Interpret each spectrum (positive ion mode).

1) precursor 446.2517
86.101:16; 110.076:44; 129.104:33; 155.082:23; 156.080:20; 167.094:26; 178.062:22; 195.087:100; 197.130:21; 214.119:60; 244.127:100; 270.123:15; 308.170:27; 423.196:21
Best ion formula, uncertain: C25H36NO6+. The call may need more than this one scan. Much of the strong signal is not assigned to this ion. Retention 232 s.

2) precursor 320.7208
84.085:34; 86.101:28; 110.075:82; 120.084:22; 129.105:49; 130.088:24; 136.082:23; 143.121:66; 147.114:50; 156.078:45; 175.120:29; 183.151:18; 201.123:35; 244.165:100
Not annotated. Retention 232 s.

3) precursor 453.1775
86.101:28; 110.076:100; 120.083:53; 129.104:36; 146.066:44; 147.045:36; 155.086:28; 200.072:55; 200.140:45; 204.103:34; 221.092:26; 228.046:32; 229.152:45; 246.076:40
The ion is C20H29N4O6S+. A better scan would help confirm this. Estimated probability 0.92. Retention 231 s.
Peaks: m/z 221.092 C11H13N2O3+; m/z 204.103 C12H14NO2+; m/z 200.140 C9H18N3O2+; m/z 200.072 C7H12N4OS+•; m/z 155.086 C12H11+; m/z 147.045 C9H7O2+; m/z 120.083 C5H14NS+

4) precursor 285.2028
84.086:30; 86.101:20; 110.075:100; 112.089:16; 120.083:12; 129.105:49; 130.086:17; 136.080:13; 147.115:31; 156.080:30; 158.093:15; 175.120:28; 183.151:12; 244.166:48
No confident match or formula. Retention 228 s.

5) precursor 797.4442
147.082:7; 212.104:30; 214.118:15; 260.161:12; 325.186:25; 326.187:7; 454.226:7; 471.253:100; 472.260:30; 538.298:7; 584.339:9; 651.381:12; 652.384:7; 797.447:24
Best ion formula, uncertain: C35H61N10O11+. Estimated probability 0.75. Retention 228 s.
Peaks: m/z 797.447 C35H61N10O11+ precursor; m/z 454.226 C15H32N7O9+; m/z 214.118 C7H14N6O2+•; m/z 212.104 C9H14N3O3+

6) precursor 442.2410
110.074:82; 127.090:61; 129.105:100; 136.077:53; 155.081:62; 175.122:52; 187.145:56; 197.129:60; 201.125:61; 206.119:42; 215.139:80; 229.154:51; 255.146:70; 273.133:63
Not annotated. Retention 226 s.

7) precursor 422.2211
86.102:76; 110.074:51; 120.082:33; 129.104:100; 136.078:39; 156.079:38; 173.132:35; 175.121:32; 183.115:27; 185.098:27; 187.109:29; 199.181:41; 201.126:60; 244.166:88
Fragments with one fitting formula: 173.132 C13H17+. Retention 227 s.

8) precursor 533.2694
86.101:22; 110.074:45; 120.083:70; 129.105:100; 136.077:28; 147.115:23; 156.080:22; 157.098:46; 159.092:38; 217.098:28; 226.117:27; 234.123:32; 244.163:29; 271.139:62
Best ion formula, uncertain: C25H37N6O7+. A better scan would help confirm this. Estimated probability 0.90. Retention 225 s.
Peaks: m/z 234.123 C12H16N3O2+; m/z 226.117 C8H14N6O2+•; m/z 217.098 C12H13N2O2+; m/z 159.092 C10H11N2+; m/z 156.080 C11H10N+; m/z 136.077 C8H10NO+

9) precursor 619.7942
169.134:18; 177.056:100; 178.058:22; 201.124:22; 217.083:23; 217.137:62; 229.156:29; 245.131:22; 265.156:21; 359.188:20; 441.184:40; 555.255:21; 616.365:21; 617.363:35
Fragments with one fitting formula: 169.134 C9H17N2O+. Retention 226 s.

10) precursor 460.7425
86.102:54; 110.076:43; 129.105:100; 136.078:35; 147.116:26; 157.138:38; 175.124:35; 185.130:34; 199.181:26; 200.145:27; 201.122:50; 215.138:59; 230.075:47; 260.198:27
Fragments with one fitting formula: 147.116 C11H15+. Retention 232 s.

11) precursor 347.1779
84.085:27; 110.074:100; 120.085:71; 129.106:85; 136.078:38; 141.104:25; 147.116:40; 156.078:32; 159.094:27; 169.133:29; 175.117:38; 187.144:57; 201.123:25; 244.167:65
Mass differences fit C6H10O4 to 201.123. Fragments with one fitting formula: 147.116 C11H15+. Retention 232 s.

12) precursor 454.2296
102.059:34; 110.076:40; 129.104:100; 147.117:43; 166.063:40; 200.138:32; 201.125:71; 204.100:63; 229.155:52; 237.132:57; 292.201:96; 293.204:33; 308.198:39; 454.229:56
Fragments with one fitting formula: 147.117 C11H15+. Retention 227 s.

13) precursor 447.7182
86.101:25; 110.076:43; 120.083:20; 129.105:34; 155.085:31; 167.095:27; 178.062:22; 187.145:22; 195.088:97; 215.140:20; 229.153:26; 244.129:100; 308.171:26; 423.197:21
Unassigned. Retention 228 s.

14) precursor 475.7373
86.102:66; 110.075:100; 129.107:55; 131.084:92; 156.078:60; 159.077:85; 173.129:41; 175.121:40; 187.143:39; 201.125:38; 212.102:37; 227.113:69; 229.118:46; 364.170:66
Fragments with one fitting formula: 159.077 C6H11N2O3+. Retention 230 s.

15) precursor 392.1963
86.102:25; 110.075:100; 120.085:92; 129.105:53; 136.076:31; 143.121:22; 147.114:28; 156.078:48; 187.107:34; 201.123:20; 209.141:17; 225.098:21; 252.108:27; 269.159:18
Fragments with one fitting formula: 136.076 C8H10NO+. Commonly read as 136.076 (tyrosine immonium), though other structures fit. Retention 224 s.

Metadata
Source: Mus musculus
Mass spectrometer: maXis 4G
Study design: Mice were gavaged with vehicle or bile acids (glycocholic, taurocholic, a mix of novel phenylalanocholic, leucocholic and tyrosocholic acids, and PLT). Feces, blood and gut and liver tissues were sampled to follow bile acid metabolism and distribution.
Treatment: taurocholic acid gavage
Material: jejunum
Extract: methanol-water (7:3)
Project: Bile acids gavage experiment
Tags: bile acids, mice
